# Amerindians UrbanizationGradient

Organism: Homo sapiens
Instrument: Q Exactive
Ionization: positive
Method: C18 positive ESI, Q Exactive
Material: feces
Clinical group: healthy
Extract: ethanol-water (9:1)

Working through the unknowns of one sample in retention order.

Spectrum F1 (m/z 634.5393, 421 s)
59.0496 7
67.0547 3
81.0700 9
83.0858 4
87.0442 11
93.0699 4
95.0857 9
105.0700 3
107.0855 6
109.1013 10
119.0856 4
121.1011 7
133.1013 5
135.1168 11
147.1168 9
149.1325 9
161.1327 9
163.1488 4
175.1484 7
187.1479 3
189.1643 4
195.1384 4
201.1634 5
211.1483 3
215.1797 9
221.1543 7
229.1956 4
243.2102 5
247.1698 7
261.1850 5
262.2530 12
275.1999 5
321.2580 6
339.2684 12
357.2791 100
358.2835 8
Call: By mass alone: 161.1327 C12H17+, 149.1325 C11H17+, 147.1168 C11H15+, 109.1013 C8H13+, 107.0855 C8H11+, 95.0857 C7H11+, 87.0442 C4H7O2+, 81.0700 C6H9+, 59.0496 C3H7O+. No formula scored well. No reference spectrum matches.

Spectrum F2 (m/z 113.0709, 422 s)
54.0344 14 C3H4N+ (loss of C2H5NO)
58.0656 2
60.0450 3
68.0499 3
69.0451 7 C3H5N2+ (loss of C2H4O)
70.0529 3
70.0655 11 C4H8N+ (loss of HNCO)
71.0607 17 C3H7N2+ (loss of C2H2O)
72.0811 5
83.0606 100 C4H7N2+ (loss of CH2O)
85.0763 4 C4H9N2+ (loss of CO)
89.0021 3
95.0605 5 C5H7N2+ (loss of H2O)
96.0808 8
97.0760 2
98.0074 3
113.0710 22 precursor
Call: Likely formula C5H8N2O ([M+H]+, ion C5H9N2O+). Confidence 0.77.

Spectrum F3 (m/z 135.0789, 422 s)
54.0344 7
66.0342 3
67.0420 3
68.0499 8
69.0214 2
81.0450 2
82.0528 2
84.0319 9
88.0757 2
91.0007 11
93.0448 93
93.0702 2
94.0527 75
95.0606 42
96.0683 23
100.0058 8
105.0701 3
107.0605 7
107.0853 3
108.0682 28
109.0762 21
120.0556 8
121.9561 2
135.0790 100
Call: Precursor loses HCN to 108.0682. By mass alone: 107.0605 C6H7N2+, 95.0606 C5H7N2+, 93.0448 C5H5N2+, 68.0499 C4H6N+. No formula scored well. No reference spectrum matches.

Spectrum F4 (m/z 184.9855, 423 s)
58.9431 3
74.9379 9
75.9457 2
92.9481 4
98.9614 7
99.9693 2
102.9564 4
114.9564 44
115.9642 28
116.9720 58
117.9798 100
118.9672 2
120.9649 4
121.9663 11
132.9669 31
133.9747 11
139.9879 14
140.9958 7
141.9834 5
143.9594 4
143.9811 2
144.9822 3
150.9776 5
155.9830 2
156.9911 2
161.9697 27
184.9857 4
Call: Reads as inorganic or metal-containing ion. Confidence 0.80.

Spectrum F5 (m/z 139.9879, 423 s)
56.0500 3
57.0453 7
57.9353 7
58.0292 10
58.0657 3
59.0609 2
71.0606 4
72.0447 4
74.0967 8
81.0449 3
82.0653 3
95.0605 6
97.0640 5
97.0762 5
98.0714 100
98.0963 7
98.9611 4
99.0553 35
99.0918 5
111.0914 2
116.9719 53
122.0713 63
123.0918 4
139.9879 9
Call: Reads as inorganic or metal-containing ion. A better scan would help confirm this. Confidence 0.78.

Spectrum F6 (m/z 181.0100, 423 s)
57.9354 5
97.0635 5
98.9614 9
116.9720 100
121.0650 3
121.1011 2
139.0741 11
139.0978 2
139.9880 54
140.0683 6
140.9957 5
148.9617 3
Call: Reads as inorganic or metal-containing ion. A better scan would help confirm this. Confidence 0.78.

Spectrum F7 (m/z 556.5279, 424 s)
55.0547 2
57.0704 4 C4H9+
59.0497 18 C3H7O+
60.0449 16 C2H6NO+
67.0547 7 C5H7+
69.0703 9 C5H9+
70.0656 4
71.0860 5 C5H11+
73.0288 6 C3H5O2+
76.0396 6 C2H6NO2+
81.0700 13 C6H9+
83.0857 9 C6H11+
85.1013 4 C6H13+
87.0442 100 C4H7O2+
95.0857 14 C7H11+
97.1013 7 C7H13+
109.1012 8 C8H13+
121.1014 4
123.1169 4 C9H15+
135.1169 2
240.2686 4
252.2683 13 C17H34N+
266.2835 10 C18H36N+
270.2790 17 C17H36NO+
284.2943 14 C18H38NO+
520.5076 12 C34H66NO2+ (loss of 2 H2O)
537.5097 4
538.5193 42 C34H68NO3+ (loss of H2O)
539.5248 4
556.5303 6 precursor
Call: Likely formula C34H69NO4 ([M+H]+, ion C34H70NO4+). Confidence 0.98.

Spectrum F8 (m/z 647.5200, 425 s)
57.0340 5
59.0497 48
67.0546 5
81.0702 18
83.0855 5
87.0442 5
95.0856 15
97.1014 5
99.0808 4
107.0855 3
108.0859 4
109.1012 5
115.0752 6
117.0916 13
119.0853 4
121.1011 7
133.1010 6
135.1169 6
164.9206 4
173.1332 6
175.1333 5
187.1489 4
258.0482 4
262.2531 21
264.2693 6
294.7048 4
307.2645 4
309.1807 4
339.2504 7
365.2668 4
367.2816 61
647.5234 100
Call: By mass alone: 173.1332 C13H17+, 119.0853 C9H11+, 117.0916 C6H13O2+, 109.1012 C8H13+, 107.0855 C8H11+, 97.1014 C7H13+, 95.0856 C7H11+, 87.0442 C4H7O2+, 83.0855 C6H11+, 81.0702 C6H9+, 67.0546 C5H7+, 59.0497 C3H7O+, 57.0340 C3H5O+. Ranked ion formulas (unconfirmed): C35H71N2O8+ (score 0.24, explains 100%). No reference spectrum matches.

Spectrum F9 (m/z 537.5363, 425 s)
236.2374 3
254.2477 2
262.2526 7 C18H32N+
263.2563 2
264.2681 3
281.2948 30 C18H37N2+
282.2787 100 C18H36NO+
283.2823 6
299.3052 21 C18H39N2O+
537.5405 4 precursor
Call: [M+H]+ of C34H68N2O2; probably N-[2-(hexadecanoylamino)ethyl]hexadecanamide, CCCCCCCCCCCCCCCC(=O)NCCNC(=O)CCCCCCCCCCCCCCC or a near isomer. Class: Fatty Acyls. Confidence 0.71.
Structure candidates for C34H68N2O2 [M+H]+, most likely first: N-[2-(hexadecanoylamino)ethyl]hexadecanamide, CCCCCCCCCCCCCCCC(=O)NCCNC(=O)CCCCCCCCCCCCCCC 0.71; not listed 0.29

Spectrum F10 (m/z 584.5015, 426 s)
57.0339 4 C3H5O+
57.0704 15 C4H9+
59.0496 10 C3H7O+
67.0545 6 C5H7+
69.0703 13 C5H9+
71.0858 14 C5H11+
81.0700 12 C6H9+
83.0856 14 C6H11+
85.1013 11 C6H13+
87.0440 4 C4H7O2+
93.0700 5 C7H9+
95.0856 14 C7H11+
97.0647 5 C6H9O+
97.1012 12 C7H13+
107.0855 9 C8H11+
109.1012 9 C8H13+
111.0804 4 C7H11O+
111.1173 7 C8H15+
115.0754 5 C6H11O2+
121.1013 10
123.1170 8 C9H15+
125.0960 5 C8H13O+
135.1168 14
139.1118 7 C9H15O+
149.1324 11 C11H17+
153.1277 6 C10H17O+
163.1483 7 C12H19+
167.1427 4 C11H19O+
191.1792 5 C14H23+
247.2417 16 C18H31+
248.2458 6
265.2523 32 C18H33O+
266.2554 8
283.2622 13 C18H35O2+
284.2659 4
584.5013 100 precursor
Call: Tentatively the lipid Cer 36:3;O2 (C36H67NO3, [M+Na]+). This ion alone may not settle the call. Confidence 0.50.

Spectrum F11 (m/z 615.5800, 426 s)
59.0496 4 C3H7O+
87.0442 25 C4H7O2+
88.0475 3
95.0857 1
136.9685 1
140.0953 1
178.9007 1
289.2895 1
303.1972 1
449.3703 1
486.7702 1
615.5811 100 precursor
Call: [M+Na]+ of C38H76N2O2; a weak lead is CCCCCCCCCCCCCCCCCC(=O)NCCNC(=O)CCCCCCCCCCCCCCCCC or something close to it. This ion alone may not settle the call. Confidence 0.68.

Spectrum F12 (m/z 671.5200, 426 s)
57.0340 5 C3H5O+
59.0496 26 C3H7O+
67.0546 2
81.0702 8 C6H9+
83.0858 2 C6H11+
87.0442 49 C4H7O2+
95.0857 5 C7H11+
105.0696 1
107.0855 3 C8H11+
109.1017 2 C8H13+
115.0748 2
117.0911 3 C6H13O2+
119.0850 2 C9H11+
121.1012 2
135.1164 2
147.1174 2 C11H15+
149.1331 6 C11H17+
161.1326 2
187.1480 2
229.1962 2
247.1722 1
261.1845 2
339.2692 5 C24H35O+
357.2796 25 C24H37O2+
363.2521 6
447.3470 2
559.4443 1
645.5481 1
671.5223 100 precursor
Call: Ion formula probably C40H72NaO6+. This ion alone may not settle the call. Confidence 0.74.

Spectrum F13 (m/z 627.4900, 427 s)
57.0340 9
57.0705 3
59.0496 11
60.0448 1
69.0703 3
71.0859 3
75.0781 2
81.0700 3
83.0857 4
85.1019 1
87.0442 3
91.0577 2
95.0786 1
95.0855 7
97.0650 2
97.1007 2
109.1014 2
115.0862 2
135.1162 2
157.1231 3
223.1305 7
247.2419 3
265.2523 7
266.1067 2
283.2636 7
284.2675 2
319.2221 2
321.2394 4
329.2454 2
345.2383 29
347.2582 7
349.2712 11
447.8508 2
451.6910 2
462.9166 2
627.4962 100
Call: By mass alone: 157.1231 C9H17O2+, 115.0862 C5H11N2O+, 109.1014 C8H13+, 97.1007 C7H13+, 95.0855 C7H11+, 87.0442 C4H7O2+, 85.1019 C6H13+, 83.0857 C6H11+, 81.0700 C6H9+, 71.0859 C5H11+, 69.0703 C5H9+, 59.0496 C3H7O+, 57.0705 C4H9+, 57.0340 C3H5O+. No formula scored well. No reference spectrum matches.

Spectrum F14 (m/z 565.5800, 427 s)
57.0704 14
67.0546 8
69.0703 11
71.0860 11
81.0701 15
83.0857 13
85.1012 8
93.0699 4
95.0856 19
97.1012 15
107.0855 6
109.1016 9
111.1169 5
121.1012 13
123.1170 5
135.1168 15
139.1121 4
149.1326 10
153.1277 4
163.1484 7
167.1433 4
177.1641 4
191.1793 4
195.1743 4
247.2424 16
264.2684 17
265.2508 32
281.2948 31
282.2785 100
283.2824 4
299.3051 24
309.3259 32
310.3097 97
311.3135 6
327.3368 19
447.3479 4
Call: By mass alone: 163.1484 C12H19+, 149.1326 C11H17+, 123.1170 C9H15+, 111.1169 C8H15+, 109.1016 C8H13+, 107.0855 C8H11+, 97.1012 C7H13+, 95.0856 C7H11+, 85.1012 C6H13+, 83.0857 C6H11+, 81.0701 C6H9+, 71.0860 C5H11+, 69.0703 C5H9+, 67.0546 C5H7+, 57.0704 C4H9+. No formula scored well. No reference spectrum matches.

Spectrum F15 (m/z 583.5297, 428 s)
55.0547 12 C4H7+
57.0704 44 C4H9+
67.0546 16 C5H7+
69.0702 35 C5H9+
71.0858 42 C5H11+
81.0701 35 C6H9+
83.0857 41 C6H11+
85.1013 30 C6H13+
93.0700 13 C7H9+
95.0856 40 C7H11+
97.0649 13 C6H9O+
97.1012 38 C7H13+
107.0856 15 C8H11+
109.1012 28 C8H13+
111.0805 14 C7H11O+
111.1169 17 C8H15+
115.0754 7 C6H11O2+
121.1012 34
123.1168 14 C9H15+
125.0961 18 C8H13O+
129.0910 8 C7H13O2+
135.1168 40
137.1324 8 C10H17+
139.1117 19 C9H15O+
149.1326 32 C11H17+
151.1482 8 C11H19+
153.1274 17 C10H17O+
163.1481 21 C12H19+
167.1432 13 C11H19O+
177.1638 17 C13H21+
181.1588 10 C12H21O+
191.1794 11 C14H23+
195.1743 9 C13H23O+
247.2420 59 C18H31+
265.2523 100 C18H33O+
283.2627 43 C18H35O2+
Call: Likely formula C36H70O5 ([M+H]+, ion C36H71O5+). Confidence 0.89.
Structure candidates for C36H70O5 [M+H]+, most likely first: 12-(12-hydroxyoctadecanoyloxy)octadecanoic acid, CCCCCCC(O)CCCCCCCCCCC(=O)OC(CCCCCC)CCCCCCCCCCC(=O)O 0.21; 12-(7-hydroxyoctadecanoyloxy)octadecanoic acid, CCCCCCCCCCCC(O)CCCCCC(=O)OC(CCCCCC)CCCCCCCCCCC(=O)O 0.05; 8-hydroxyoctadecanoyl 8-hydroxyoctadecanoate, CCCCCCCCCCC(O)CCCCCCC(=O)OC(=O)CCCCCCC(O)CCCCCCCCCC 0.04; 12-hydroxyoctadecanoyl 12-hydroxyoctadecanoate, CCCCCCC(O)CCCCCCCCCCC(=O)OC(=O)CCCCCCCCCCC(O)CCCCCC 0.03; 4-hydroxyoctadecanoyl 4-hydroxyoctadecanoate, CCCCCCCCCCCCCCC(O)CCC(=O)OC(=O)CCC(O)CCCCCCCCCCCCCC 0.03; not listed 0.64

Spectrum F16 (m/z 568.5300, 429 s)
55.0547 8 C4H7+
57.0340 12 C3H5O+
57.0704 11 C4H9+
60.0449 19 C2H6NO+
67.0546 17 C5H7+
69.0703 16 C5H9+
70.0656 6 C4H8N+
71.0131 3
71.0859 10 C5H11+
81.0701 25 C6H9+
83.0857 18 C6H11+
85.1015 5 C6H13+
95.0856 29 C7H11+
97.1013 16 C7H13+
99.0442 7 C5H7O2+
109.1013 16 C8H13+
111.1171 8 C8H15+
123.1167 7 C9H15+
133.1013 5
135.1170 4
137.1324 4 C10H17+
157.1226 6 C9H17O2+
211.1332 6 C12H19O3+
254.2846 13 C17H36N+
264.2683 16 C18H34N+
266.2840 31 C18H36N+
267.2320 39 C17H31O2+
282.2792 5 C18H36NO+
283.2809 4
284.2583 16 C17H34NO2+
284.2945 27 C18H38NO+
302.3050 5 C18H40NO2+
308.2947 10 C20H38NO+
532.5103 10 C35H66NO2+ (loss of 2 H2O)
550.5195 100 C35H68NO3+ (loss of H2O)
551.5253 9
Call: Tentatively the lipid Cer 35:1;O3 (C35H69NO4, [M+H]+). Confidence 0.61.
